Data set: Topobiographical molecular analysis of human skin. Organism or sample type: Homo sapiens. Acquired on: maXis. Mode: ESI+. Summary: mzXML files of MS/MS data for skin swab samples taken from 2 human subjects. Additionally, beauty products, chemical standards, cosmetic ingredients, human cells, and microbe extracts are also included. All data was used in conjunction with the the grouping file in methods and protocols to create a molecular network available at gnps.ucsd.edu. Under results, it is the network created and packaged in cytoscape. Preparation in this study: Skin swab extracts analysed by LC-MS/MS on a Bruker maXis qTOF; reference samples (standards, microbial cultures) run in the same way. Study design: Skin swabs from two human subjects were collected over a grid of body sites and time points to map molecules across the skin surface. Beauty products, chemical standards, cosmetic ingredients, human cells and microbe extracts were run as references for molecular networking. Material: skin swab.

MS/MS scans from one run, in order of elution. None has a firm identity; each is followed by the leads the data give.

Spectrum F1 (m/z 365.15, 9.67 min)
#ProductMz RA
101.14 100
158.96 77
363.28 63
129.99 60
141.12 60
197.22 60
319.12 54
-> Tentative composition C19H22N2NaO4+. This ion alone may not settle the call.

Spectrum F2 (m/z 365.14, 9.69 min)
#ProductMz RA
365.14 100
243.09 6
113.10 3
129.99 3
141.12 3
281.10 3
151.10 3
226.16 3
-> Tentative composition C20H22NaO5+. This ion alone may not settle the call.

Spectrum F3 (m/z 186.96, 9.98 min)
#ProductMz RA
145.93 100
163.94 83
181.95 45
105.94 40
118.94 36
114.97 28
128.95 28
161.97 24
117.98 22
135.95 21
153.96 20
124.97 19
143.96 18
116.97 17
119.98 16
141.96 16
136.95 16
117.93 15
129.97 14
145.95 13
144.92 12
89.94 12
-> Reads as inorganic or metal-containing ion. This scan alone may not settle the call. Confidence 0.78.

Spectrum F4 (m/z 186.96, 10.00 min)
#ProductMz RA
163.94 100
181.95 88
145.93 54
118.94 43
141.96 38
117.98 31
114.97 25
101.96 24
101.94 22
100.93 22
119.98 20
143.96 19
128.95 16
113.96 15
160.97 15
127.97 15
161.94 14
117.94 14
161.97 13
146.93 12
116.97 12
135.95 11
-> Reads as inorganic or metal-containing ion. This scan alone may not settle the call. Confidence 0.78.
